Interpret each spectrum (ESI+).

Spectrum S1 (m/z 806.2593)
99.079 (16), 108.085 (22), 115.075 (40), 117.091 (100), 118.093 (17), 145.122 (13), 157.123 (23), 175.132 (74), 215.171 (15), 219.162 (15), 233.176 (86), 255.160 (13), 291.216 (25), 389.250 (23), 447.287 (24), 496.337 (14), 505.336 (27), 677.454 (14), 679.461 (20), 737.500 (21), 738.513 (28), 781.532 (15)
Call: Fragments with one fitting formula: 145.122 C8H17O2+, 117.091 C6H13O2+, 115.075 C6H11O2+. It comes off at 553 s.

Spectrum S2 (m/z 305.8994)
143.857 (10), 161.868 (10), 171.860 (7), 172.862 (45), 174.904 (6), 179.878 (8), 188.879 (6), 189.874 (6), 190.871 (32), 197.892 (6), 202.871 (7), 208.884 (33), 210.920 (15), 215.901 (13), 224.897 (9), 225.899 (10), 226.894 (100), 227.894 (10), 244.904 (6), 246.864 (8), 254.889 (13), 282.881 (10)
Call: Likely inorganic or metal-containing ion. It comes off at 738 s.

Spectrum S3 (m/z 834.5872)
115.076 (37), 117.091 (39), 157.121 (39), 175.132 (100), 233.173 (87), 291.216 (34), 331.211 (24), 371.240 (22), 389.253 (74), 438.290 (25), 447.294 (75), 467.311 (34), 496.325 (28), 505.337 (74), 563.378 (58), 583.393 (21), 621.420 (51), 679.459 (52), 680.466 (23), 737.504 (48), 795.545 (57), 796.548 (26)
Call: Fragments with one fitting formula: 117.091 C6H13O2+, 115.076 C6H11O2+. It comes off at 579 s.

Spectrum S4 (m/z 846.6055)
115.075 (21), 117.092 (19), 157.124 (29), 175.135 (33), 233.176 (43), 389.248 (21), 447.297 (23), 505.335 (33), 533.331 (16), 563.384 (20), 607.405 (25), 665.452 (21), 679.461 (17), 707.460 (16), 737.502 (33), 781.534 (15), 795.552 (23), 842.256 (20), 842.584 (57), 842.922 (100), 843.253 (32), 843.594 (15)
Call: Fragments with one fitting formula: 115.075 C6H11O2+. It comes off at 602 s.

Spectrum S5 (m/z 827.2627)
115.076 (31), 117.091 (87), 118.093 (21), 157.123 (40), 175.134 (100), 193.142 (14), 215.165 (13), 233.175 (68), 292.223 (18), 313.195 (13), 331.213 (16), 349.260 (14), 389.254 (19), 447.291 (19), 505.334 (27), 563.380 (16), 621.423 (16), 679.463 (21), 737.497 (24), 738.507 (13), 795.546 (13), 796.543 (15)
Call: Fragments with one fitting formula: 117.091 C6H13O2+. It comes off at 587 s.

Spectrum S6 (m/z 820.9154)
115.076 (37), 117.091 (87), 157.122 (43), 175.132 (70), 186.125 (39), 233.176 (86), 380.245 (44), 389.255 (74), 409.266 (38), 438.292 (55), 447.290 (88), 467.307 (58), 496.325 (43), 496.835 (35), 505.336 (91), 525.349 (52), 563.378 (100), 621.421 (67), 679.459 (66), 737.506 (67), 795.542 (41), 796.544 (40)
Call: Fragments with one fitting formula: 157.122 C9H17O2+, 117.091 C6H13O2+, 115.076 C6H11O2+. It comes off at 552 s.

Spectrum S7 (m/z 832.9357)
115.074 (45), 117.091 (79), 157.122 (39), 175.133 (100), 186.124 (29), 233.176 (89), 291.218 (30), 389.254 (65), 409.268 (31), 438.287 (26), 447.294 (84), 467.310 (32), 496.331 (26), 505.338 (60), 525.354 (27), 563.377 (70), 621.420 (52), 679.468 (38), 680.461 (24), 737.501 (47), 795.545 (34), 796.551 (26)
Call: Fragments with one fitting formula: 117.091 C6H13O2+. It comes off at 590 s.

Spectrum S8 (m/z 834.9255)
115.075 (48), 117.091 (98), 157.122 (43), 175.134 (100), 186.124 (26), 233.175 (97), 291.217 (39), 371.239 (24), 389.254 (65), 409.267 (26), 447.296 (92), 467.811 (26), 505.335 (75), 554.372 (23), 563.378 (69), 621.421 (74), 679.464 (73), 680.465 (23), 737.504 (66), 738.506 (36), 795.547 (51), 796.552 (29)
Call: Fragments with one fitting formula: 157.122 C9H17O2+, 117.091 C6H13O2+, 115.075 C6H11O2+. It comes off at 595 s.

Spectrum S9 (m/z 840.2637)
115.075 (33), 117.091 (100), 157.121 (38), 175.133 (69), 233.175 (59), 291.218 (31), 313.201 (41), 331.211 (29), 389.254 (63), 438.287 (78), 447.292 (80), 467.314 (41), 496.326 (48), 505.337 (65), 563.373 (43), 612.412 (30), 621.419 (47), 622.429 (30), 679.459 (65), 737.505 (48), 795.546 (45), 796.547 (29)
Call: Fragments with one fitting formula: 115.075 C6H11O2+. It comes off at 573 s.

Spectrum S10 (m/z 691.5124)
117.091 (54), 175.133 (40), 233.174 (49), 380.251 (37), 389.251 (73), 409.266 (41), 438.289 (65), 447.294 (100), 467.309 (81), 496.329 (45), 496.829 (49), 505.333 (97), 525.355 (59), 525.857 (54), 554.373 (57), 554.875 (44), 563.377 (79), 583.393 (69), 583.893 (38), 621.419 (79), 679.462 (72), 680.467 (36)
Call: Fragments with one fitting formula: 117.091 C6H13O2+. It comes off at 720 s.

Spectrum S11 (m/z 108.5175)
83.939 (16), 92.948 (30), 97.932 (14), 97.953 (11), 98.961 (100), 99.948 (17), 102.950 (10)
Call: Likely inorganic or metal-containing ion. It comes off at 730 s.

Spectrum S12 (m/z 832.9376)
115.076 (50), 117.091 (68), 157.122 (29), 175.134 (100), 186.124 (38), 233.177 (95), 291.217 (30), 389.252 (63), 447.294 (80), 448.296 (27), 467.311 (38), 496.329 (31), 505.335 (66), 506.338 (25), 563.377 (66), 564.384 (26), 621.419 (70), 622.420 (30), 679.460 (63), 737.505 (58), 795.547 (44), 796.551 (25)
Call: Fragments with one fitting formula: 157.122 C9H17O2+, 117.091 C6H13O2+. It comes off at 592 s.

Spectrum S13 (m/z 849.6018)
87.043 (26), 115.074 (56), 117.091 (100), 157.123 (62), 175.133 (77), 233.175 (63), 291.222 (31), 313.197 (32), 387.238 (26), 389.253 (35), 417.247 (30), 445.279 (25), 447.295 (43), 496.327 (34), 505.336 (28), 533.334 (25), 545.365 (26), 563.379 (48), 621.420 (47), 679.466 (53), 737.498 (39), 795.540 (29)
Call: Fragments with one fitting formula: 117.091 C6H13O2+, 87.043 C4H7O2+. It comes off at 587 s.

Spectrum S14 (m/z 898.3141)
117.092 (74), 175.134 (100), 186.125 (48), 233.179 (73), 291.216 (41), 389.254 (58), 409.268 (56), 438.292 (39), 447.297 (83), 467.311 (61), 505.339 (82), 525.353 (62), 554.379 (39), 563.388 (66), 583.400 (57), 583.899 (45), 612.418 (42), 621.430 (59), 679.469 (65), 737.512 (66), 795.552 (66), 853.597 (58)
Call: Not annotated. It comes off at 694 s.

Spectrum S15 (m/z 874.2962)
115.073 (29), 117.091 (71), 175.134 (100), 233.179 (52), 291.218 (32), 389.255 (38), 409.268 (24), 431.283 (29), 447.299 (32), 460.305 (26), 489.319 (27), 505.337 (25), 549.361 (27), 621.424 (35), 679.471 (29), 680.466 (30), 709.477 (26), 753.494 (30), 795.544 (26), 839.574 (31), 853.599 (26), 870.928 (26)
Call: Main product ions: 489.319 C29H45O6+, 117.091 C6H13O2+. Ion formula probably C38H52NO22+. It comes off at 608 s.

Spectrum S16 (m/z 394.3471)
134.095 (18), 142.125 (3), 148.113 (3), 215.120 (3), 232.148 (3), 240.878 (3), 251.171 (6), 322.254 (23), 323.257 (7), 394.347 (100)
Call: Composition C28H44N+; not identified further. This scan alone may not settle the call. It comes off at 582 s.

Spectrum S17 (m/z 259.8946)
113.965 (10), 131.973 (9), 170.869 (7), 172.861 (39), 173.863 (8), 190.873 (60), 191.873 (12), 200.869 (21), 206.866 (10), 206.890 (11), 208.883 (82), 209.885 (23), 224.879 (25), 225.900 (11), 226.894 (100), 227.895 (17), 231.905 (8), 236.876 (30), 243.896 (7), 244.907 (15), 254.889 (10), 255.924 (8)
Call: Likely inorganic or metal-containing ion. It comes off at 735 s.

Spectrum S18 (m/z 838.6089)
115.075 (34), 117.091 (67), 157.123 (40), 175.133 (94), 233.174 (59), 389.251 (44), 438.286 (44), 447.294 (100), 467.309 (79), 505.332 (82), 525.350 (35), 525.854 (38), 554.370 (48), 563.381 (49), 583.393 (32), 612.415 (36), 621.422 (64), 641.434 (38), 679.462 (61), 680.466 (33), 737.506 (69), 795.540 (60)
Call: Fragments with one fitting formula: 117.091 C6H13O2+, 115.075 C6H11O2+. It comes off at 574 s.

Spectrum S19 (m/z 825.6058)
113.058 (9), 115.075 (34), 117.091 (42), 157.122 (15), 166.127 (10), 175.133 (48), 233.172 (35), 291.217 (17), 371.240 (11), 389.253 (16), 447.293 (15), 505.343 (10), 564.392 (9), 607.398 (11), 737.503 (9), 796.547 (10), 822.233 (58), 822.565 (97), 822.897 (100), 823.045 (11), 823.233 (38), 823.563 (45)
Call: Fragments with one fitting formula: 157.122 C9H17O2+, 117.091 C6H13O2+. It comes off at 576 s.

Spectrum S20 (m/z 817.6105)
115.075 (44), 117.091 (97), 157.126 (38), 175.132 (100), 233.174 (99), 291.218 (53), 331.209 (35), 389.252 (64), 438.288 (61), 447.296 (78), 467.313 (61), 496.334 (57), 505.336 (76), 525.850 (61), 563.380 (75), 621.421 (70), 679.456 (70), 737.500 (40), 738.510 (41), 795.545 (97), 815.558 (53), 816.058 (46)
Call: Fragments with one fitting formula: 117.091 C6H13O2+, 115.075 C6H11O2+. It comes off at 564 s.

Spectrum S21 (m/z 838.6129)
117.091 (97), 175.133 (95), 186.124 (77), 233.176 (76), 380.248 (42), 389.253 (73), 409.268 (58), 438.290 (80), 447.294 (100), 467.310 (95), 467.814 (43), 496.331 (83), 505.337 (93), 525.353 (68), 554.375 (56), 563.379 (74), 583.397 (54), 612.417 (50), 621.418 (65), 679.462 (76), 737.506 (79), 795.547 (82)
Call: No annotation. It comes off at 591 s.

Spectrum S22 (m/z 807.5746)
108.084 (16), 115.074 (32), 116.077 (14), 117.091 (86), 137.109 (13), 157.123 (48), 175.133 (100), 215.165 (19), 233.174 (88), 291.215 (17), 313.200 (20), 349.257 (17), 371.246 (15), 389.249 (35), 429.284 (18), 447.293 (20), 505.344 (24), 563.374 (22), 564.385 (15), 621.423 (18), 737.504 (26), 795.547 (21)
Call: Fragments with one fitting formula: 117.091 C6H13O2+. It comes off at 551 s.

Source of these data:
Organism: Mus musculus
Instrument: impact
Sample metadata: method: C18 RP-UHPLC, Bruker Maxis Impact, positive ESI; extract: methanol-water (1:1); material: caecum tissue; health: healthy
Title: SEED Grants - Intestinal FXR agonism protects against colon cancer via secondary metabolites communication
